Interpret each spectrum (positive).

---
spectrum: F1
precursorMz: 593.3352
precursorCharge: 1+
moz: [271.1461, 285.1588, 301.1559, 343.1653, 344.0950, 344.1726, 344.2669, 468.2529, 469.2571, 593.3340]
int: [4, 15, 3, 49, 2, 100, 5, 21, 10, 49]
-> C33H45N4O6+; most likely C33H44N4O6 as [M+H]+. No structure assigned. Class: Tetrapyrroles and derivatives. Elutes at 586 s. Collision energy 32.
Assigned peaks: 593.3340: precursor; 468.2529: C31H34NO3+; 344.1726: C19H24N2O4+•; 343.1653: C19H23N2O4+
Candidates for C33H44N4O6 [M+H]+, with the chance of each: CCC1=C(C)C(Cc2[nH]c(C=C3N=C(CC4NC(=O)C(C)C4CC)C(C)=C3CCC(=O)O)c(CCC(=O)O)c2C)NC1=O (in silico), p=0.16; not listed, p=0.84

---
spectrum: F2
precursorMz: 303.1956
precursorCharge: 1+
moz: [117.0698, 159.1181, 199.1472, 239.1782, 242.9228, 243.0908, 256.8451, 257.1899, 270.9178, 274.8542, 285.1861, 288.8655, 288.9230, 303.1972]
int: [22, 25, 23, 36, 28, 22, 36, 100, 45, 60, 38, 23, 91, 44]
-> Ion formula probably C19H27O3+. Much of the strong signal is not assigned to this ion. Elutes at 586 s. Collision energy 32.

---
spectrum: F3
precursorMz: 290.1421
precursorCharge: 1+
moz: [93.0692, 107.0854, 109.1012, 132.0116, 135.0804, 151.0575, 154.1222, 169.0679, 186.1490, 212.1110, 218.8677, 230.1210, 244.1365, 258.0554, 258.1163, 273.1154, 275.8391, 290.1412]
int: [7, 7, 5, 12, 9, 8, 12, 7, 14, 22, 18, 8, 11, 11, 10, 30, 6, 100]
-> C13H24NO4S+; most likely C13H23NO4S as [M+H]+. No structure assigned. Class: Carboxylic acids and derivatives. Elutes at 586 s. Collision energy 32.
Assigned peaks: 290.1412: precursor; 273.1154: C13H21O4S+ (NH3 lost); 258.1163: C12H20NO3S+ (CH4O lost); 244.1365: C12H22NO2S+ (CH2O2 lost); 230.1210: C11H20NO2S+ (C2H4O2 lost); 212.1110: C11H18NOS+ (C2H6O3 lost); 186.1490: C10H20NO2+; 169.0679: C9H13OS+; 154.1222: C9H16NO+; 151.0575: C9H11S+; 135.0804: C9H11O+; 132.0116: C4H6NO2S+; 109.1012: C8H13+; 107.0854: C8H11+; 93.0692: C7H9+
Candidates for C13H23NO4S [M+H]+, with the chance of each: COC(=O)CCCCCCCC1NC(C(=O)O)CS1 (in silico), p=0.21; not listed, p=0.79

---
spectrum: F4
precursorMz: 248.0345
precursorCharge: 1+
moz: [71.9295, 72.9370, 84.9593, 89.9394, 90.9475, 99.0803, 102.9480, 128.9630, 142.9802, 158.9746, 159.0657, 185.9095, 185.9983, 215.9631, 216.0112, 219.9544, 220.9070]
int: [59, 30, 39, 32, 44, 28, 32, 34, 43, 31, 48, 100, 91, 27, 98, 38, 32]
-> Likely inorganic or metal-containing ion. Elutes at 587 s. Collision energy 32.

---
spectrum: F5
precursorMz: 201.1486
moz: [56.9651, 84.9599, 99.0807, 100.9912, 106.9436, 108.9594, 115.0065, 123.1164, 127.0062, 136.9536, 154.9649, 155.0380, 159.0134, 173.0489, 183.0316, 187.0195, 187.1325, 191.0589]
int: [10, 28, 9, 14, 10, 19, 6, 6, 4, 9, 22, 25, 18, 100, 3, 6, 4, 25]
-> Ion formula probably C11H21O3+. This spectrum alone may not be enough to confirm it. Much of the strong signal is not assigned to this ion. The spectrum may be mixed. Elutes at 588 s. Collision energy 32.

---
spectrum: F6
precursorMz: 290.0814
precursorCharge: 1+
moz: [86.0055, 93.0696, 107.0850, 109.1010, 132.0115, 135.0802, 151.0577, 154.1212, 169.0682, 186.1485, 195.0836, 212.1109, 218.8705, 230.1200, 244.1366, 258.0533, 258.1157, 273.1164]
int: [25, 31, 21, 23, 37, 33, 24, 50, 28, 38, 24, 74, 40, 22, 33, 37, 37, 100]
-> Fragments with one fitting formula: 135.0802 C9H11O+, 109.1010 C8H13+, 93.0696 C7H9+. The spectrum may be mixed. Elutes at 586 s. Collision energy 32.

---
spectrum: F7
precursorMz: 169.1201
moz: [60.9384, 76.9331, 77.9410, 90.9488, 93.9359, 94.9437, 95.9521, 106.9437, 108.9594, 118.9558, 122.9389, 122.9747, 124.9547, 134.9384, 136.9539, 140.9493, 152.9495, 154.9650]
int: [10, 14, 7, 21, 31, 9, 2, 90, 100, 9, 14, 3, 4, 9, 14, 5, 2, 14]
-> Likely inorganic or metal-containing ion. The spectrum may be mixed. Elutes at 585 s. Collision energy 32.

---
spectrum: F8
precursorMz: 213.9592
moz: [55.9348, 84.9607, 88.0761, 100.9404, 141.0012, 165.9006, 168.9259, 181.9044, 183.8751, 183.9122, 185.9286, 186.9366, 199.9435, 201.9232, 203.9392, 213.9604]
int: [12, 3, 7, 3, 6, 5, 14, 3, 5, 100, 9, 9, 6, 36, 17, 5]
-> Likely inorganic or metal-containing ion. Elutes at 587 s. Collision energy 32.

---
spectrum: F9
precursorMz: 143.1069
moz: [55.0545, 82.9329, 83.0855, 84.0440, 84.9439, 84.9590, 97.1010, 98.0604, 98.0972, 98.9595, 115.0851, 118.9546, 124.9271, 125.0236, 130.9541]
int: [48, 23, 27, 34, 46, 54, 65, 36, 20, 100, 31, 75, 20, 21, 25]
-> The ion is C8H15O2+. A better scan would help confirm this. The spectrum may be mixed. Elutes at 587 s. Collision energy 32.

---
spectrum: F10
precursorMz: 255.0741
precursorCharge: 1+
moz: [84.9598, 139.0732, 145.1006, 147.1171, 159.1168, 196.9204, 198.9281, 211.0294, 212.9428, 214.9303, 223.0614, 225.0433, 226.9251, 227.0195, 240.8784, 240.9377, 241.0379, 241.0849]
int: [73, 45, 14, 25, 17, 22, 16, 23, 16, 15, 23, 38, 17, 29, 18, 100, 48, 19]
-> Not annotated. The spectrum may be mixed. Elutes at 590 s. Collision energy 32.

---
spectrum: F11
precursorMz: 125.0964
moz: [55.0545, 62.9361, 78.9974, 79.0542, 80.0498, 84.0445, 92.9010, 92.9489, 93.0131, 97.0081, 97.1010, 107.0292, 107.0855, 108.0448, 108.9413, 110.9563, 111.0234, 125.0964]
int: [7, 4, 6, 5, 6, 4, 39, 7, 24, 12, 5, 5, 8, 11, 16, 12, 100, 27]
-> Ion formula probably C8H13O+. Another ion of the same compound would help confirm this. Much of the strong signal is not assigned to this ion. The spectrum may be mixed. Elutes at 587 s. Collision energy 32.

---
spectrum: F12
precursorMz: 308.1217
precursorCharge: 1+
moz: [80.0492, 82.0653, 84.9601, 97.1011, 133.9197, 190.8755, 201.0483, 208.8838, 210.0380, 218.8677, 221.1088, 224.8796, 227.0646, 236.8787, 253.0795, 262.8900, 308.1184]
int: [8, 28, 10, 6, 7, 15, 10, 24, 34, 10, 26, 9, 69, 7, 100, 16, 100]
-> Ranked ion formulas (unconfirmed): C18H18N3S+, score 0.68. If C18H18N3S+: peaks explained: 253.0795 C15H13N2S+, 227.0646 C13H11N2S+, 210.0380 C13H8NS+, 201.0483 C11H9N2S+, 82.0653 C5H8N+, 80.0492 C5H6N+. Elutes at 586 s. Collision energy 32.

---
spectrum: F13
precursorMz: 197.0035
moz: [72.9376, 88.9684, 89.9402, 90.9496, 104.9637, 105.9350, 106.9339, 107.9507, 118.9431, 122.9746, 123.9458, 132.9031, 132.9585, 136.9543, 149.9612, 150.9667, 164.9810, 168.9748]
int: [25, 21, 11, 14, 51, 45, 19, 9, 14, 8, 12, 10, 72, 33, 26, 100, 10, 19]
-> Likely inorganic or metal-containing ion. The spectrum may be mixed. Elutes at 588 s. Collision energy 32.

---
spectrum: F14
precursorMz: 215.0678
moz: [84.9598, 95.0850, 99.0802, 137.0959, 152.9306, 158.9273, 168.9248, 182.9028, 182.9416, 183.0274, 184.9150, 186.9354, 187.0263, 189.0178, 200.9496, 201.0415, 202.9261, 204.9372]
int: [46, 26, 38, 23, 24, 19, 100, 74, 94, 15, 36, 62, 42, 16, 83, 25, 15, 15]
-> The ion is C11H12NaO3+. Another ion of the same compound would help confirm this. Much of the strong signal is not assigned to this ion. The spectrum may be mixed. Elutes at 589 s. Collision energy 32.

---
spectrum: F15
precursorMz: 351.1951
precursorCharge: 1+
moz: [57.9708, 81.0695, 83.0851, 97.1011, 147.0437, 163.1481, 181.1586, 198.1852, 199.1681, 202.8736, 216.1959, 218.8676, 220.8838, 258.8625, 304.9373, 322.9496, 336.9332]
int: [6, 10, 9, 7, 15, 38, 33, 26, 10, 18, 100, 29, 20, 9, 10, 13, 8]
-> Ranked ion formulas (unconfirmed): C15H31N2O5S+, score 0.08. Fragments with one fitting formula: 163.1481 C12H19+, 97.1011 C7H13+, 83.0851 C6H11+, 81.0695 C6H9+. Elutes at 586 s. Collision energy 32.

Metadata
Sample origin: Homo sapiens
Mass spectrometer: Thermo Q Exactive HF-X Orbitrap
Run type: standard
Material: NIST SRM 1950 blood plasma
This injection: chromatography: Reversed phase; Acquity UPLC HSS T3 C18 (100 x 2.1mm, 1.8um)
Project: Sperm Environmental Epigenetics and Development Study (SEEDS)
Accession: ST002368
